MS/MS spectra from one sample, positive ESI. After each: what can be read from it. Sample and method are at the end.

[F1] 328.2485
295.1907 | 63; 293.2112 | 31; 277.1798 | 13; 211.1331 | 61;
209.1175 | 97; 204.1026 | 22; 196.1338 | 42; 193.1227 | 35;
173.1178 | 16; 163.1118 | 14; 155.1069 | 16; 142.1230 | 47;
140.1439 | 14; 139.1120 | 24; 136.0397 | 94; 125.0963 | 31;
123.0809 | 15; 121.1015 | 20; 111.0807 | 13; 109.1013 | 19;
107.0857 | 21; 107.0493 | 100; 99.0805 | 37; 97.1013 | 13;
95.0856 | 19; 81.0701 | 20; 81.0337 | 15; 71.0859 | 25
Tentative composition C18H34NO4+. tR 217 s.
Peak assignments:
- 71.0859 = C5H11+
- 81.0337 = C5H5O+
- 81.0701 = C6H9+
- 95.0856 = C7H11+
- 97.1013 = C7H13+
- 99.0805 = C6H11O+
- 107.0493 = C7H7O+
- 107.0857 = C8H11+
- 109.1013 = C8H13+
- 111.0807 = C7H11O+
- 121.1015 = C9H13+
- 123.0809 = C8H11O+
- 125.0963 = C8H13O+
- 139.1120 = C9H15O+ (C9H19NO3 lost)
- 155.1069 = C9H15O2+ (C9H19NO2 lost)
- 163.1118 = C11H15O+ (C7H19NO3 lost)
- 173.1178 = C9H17O3+ (C9H17NO lost)
- 196.1338 = C11H18NO2+ (C7H16O2 lost)
- 211.1331 = C12H19O3+ (C6H15NO lost)
- 293.2112 = C18H29O3+ (H2O + NH3 lost)

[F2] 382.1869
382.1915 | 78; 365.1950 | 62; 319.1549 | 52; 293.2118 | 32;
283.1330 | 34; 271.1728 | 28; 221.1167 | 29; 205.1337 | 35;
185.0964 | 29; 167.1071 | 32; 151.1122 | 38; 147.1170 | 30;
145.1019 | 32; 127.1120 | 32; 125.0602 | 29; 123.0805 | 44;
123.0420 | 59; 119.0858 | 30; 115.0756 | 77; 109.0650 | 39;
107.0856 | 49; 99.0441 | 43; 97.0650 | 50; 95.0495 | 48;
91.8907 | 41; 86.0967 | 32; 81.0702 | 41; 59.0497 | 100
Low-mass fragments fit 167.1071 C10H15O2+, 151.1122 C10H15O+, 147.1170 C11H15+, 145.1019 C11H13+, 127.1120 C8H15O+, 125.0602 C7H9O2+, 123.0805 C8H11O+, 119.0858 C9H11+, 115.0756 C6H11O2+, 109.0650 C7H9O+, 107.0856 C8H11+, 99.0441 C5H7O2+, 97.0650 C6H9O+, 95.0495 C6H7O+, 86.0967 C5H12N+, 81.0702 C6H9+, 59.0497 C3H7O+. tR 211 s.

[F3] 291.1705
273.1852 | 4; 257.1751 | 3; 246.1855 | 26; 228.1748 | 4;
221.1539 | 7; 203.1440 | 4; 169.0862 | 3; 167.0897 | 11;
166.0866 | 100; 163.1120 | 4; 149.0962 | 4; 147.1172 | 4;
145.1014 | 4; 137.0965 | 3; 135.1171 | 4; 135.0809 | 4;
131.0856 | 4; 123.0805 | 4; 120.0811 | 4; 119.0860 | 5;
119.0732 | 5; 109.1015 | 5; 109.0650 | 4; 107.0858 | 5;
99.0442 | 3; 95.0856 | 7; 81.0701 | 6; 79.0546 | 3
Low-mass fragments fit 166.0866 C9H12NO2+, 109.1015 C8H13+, 107.0858 C8H11+, 95.0856 C7H11+, 81.0701 C6H9+. Candidate ion formulas, none certain: C16H23N2O3+ (81% of fragment height). tR 206 s.

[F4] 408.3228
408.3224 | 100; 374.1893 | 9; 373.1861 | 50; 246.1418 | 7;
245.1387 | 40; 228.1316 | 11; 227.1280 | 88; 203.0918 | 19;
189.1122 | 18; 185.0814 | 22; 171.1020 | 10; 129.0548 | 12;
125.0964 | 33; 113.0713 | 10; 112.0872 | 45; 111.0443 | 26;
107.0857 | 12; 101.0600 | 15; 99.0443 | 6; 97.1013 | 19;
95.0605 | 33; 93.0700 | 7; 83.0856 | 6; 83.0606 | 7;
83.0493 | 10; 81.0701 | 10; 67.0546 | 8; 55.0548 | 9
Tentative composition C23H42N3O3+. The call may need more than this one scan. tR 212 s.

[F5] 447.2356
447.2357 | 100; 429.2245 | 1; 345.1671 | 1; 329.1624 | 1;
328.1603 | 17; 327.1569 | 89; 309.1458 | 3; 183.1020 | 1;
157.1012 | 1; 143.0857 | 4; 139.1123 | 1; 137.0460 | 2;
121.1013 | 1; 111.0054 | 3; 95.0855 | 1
Tentatively pravastatin, CCC(C)C(=O)OC1CC(O)C=C2C=CC(C)C(CCC(O)CC(O)CC(=O)O)C21 (C23H36O7, [M+Na]+). tR 220 s.
Candidates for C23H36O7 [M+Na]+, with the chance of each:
- pravastatin, CCC(C)C(=O)OC1CC(O)C=C2C=CC(C)C(CCC(O)CC(O)CC(=O)O)C21: 0.65
- CCC(C)C(=O)OC1CC=CC2=CC(O)C(C)C(CCC(O)CC(O)CC(=O)O)C21: 0.12
- CCC(O)CC(O)C(C(=O)O)C1C(C)C=CC2=CC(O)CC(OC(=O)C(C)CC)C21: 0.04
- CCC(C)C(=O)OC1(O)CC(O)C=C2C=CC(C)C(CCCCC(O)CC(=O)O)C21: 0.03
- none of these: 0.16
Peak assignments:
- 143.0857 = C11H11+
- 327.1569 = C18H24NaO4+ (C5H12O3 lost)
- 447.2357 = C23H36NaO7+ precursor

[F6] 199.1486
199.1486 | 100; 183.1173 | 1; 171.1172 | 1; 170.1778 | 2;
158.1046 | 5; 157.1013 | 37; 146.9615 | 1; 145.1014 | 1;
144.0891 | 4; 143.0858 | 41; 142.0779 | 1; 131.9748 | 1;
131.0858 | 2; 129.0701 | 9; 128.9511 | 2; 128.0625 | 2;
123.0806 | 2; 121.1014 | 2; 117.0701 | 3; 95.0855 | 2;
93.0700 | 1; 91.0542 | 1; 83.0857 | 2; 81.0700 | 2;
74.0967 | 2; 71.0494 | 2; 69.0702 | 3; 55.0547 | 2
Tentative composition C15H19+. tR 220 s.
Peak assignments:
- 55.0547 = C4H7+ (C11H12 lost)
- 69.0702 = C5H9+ (C10H10 lost)
- 81.0700 = C6H9+ (C9H10 lost)
- 83.0857 = C6H11+ (C9H8 lost)
- 95.0855 = C7H11+ (C8H8 lost)
- 117.0701 = C9H9+ (C6H10 lost)
- 129.0701 = C10H9+ (C5H10 lost)
- 131.0858 = C10H11+ (C5H8 lost)
- 143.0858 = C11H11+ (C4H8 lost)
- 157.1013 = C12H13+ (C3H6 lost)
- 199.1486 = C15H19+ precursor

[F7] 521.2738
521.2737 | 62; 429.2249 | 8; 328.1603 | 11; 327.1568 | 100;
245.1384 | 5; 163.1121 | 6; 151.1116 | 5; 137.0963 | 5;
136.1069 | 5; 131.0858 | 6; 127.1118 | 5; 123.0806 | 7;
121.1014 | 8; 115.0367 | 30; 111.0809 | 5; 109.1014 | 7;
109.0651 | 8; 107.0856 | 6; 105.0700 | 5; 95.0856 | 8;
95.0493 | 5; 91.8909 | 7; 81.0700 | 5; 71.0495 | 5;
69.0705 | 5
Low-mass fragments fit 163.1121 C11H15O+, 151.1116 C10H15O+, 137.0963 C9H13O+, 131.0858 C10H11+, 123.0806 C8H11O+, 121.1014 C9H13+, 109.1014 C8H13+, 109.0651 C7H9O+, 107.0856 C8H11+, 105.0700 C8H9+, 95.0856 C7H11+, 95.0493 C6H7O+, 71.0495 C4H7O+. tR 217 s.

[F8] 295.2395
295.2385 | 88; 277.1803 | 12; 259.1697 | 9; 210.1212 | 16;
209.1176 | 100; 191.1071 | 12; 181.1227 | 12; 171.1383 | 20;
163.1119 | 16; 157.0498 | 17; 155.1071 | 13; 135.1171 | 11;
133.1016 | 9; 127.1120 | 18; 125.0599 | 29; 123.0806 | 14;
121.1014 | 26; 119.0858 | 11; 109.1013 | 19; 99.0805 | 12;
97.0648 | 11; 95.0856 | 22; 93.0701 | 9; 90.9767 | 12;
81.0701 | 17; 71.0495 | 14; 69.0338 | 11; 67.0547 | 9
Low-mass fragments fit 171.1383 C10H19O2+, 163.1119 C11H15O+, 155.1071 C9H15O2+, 135.1171 C10H15+, 133.1016 C10H13+, 127.1120 C8H15O+, 125.0599 C7H9O2+, 123.0806 C8H11O+, 121.1014 C9H13+, 119.0858 C9H11+, 109.1013 C8H13+, 99.0805 C6H11O+, 97.0648 C6H9O+, 95.0856 C7H11+, 93.0701 C7H9+, 81.0701 C6H9+, 71.0495 C4H7O+, 69.0338 C4H5O+, 67.0547 C5H7+. tR 218 s.

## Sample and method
Sample origin: Homo sapiens
Acquired on: Q Exactive
Study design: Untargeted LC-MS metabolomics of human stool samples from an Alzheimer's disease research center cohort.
Material: stool
Project: U19 Stanford ADRC Samples
MassIVE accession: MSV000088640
